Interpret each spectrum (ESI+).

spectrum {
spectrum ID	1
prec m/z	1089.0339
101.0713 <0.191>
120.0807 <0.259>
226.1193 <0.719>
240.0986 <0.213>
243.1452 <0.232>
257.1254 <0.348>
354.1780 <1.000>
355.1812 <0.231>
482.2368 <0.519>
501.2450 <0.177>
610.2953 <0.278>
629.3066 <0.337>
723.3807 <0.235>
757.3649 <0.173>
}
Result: Small ions: 120.0807 C8H10N+, 101.0713 C4H9N2O+. Commonly read as 120.0807 (phenylalanine immonium), though other structures fit. Formula: undetermined. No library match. RT 239 s.

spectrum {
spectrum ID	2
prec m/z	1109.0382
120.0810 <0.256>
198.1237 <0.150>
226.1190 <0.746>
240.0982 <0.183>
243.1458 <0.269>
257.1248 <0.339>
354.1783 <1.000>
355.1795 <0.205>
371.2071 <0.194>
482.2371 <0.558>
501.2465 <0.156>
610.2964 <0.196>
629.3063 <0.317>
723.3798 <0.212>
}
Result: Small ions: 120.0810 C8H10N+. Commonly read as 120.0810 (phenylalanine immonium), though other structures fit. Formula: undetermined. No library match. RT 242 s.

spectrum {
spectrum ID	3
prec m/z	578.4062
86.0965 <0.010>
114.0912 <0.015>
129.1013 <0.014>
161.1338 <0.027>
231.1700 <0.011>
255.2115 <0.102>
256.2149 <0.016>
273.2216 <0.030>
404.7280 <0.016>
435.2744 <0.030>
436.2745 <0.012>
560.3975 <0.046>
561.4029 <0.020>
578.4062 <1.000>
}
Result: Tentatively CC1CCC2(NC1)OC1CC3C4CCC5CC(OC6OC(CO)C(O)C(O)C6O)CCC5(C)C4CCC3(C)C1C2C or a related isomer (C33H55NO7, [M+H]+). Likely class: Steroids and steroid derivatives. Confidence 0.70. RT 246 s.
Candidates for C33H55NO7 [M+H]+, with the chance of each: CC1CCC2(NC1)OC1CC3C4CCC5CC(OC6OC(CO)C(O)C(O)C6O)CCC5(C)C4CCC3(C)C1C2C (0.70); none of these (0.30)
Peaks: 578.4062 precursor; 560.3975 C33H54NO6+; 435.2744 C25H39O6+; 273.2216 C19H29O+; 255.2115 C19H27+; 114.0912 C6H12NO+; 86.0965 C5H12N+

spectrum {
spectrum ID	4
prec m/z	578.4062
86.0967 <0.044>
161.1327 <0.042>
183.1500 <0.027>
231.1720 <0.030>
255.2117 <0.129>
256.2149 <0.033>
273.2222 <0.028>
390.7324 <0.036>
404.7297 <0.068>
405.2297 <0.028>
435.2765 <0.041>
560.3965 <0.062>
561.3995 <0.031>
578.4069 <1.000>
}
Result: Ion C33H56NO7+, likely [M+H]+ of C33H55NO7; structure open. Likely class: Steroids and steroid derivatives. Confidence 0.77. RT 248 s.
Candidates for C33H55NO7 [M+H]+, with the chance of each: CC1CCC2(NC1)OC1CC3C4CCC5CC(OC6OC(CO)C(O)C(O)C6O)CCC5(C)C4CCC3(C)C1C2C (0.40); Capsicastrine, CC1CCC(C(C)C2C(O)CC3C4CC=C5CC(OC6OC(CO)C(O)C(O)C6O)CCC5(C)C4CCC32C)NC1 (0.09); none of these (0.51)
Peaks: 578.4069 precursor; 560.3965 C33H54NO6+; 435.2765 C25H39O6+; 273.2222 C19H29O+; 255.2117 C19H27+; 161.1327 C12H17+; 86.0967 C5H12N+

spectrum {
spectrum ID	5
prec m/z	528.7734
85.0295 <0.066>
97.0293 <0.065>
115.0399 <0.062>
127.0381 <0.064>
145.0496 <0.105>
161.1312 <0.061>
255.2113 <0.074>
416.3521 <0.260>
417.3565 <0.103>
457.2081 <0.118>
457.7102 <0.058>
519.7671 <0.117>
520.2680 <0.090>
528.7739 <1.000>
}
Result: Small ions: 97.0293 C5H5O2+. Formula: undetermined. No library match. RT 249 s.

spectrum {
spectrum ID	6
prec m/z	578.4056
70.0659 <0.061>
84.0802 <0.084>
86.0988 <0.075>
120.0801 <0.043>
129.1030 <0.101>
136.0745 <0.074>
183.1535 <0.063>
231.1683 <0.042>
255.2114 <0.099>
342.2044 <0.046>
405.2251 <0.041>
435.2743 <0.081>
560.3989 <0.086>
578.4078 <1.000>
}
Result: Tentative composition C33H56NO7+. This scan alone may not settle the call. RT 250 s.

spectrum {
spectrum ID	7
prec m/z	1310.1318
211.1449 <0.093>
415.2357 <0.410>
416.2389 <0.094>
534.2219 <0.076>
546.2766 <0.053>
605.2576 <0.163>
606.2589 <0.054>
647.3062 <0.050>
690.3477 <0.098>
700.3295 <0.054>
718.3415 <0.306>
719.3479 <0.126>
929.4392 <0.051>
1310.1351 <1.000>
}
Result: Formula: undetermined. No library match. RT 255 s.

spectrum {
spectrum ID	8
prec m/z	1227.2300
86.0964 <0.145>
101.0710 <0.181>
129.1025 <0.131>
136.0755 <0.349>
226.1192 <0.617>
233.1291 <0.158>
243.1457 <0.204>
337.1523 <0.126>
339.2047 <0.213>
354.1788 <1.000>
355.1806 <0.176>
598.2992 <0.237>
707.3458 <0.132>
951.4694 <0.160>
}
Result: Small ions: 129.1025 C6H13N2O+, 101.0710 C4H9N2O+, 86.0964 C5H12N+. Formula: undetermined. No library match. RT 260 s.

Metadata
Source given for the study: food metagenome
Mass spectrometer: maXis
Preparation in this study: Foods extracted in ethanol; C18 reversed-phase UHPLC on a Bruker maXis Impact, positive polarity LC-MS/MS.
Study design: Untargeted LC-MS/MS metabolomics of simple and complex foods extracted in ethanol, part of a global food survey (plate 1). Samples were run at different dilutions alongside solvent blanks and standard mixes.
Material: food
Method: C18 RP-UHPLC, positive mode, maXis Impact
Extract: ethanol
Dose: 10x dilution
Title: FOOD Project - Plate 1
Keywords: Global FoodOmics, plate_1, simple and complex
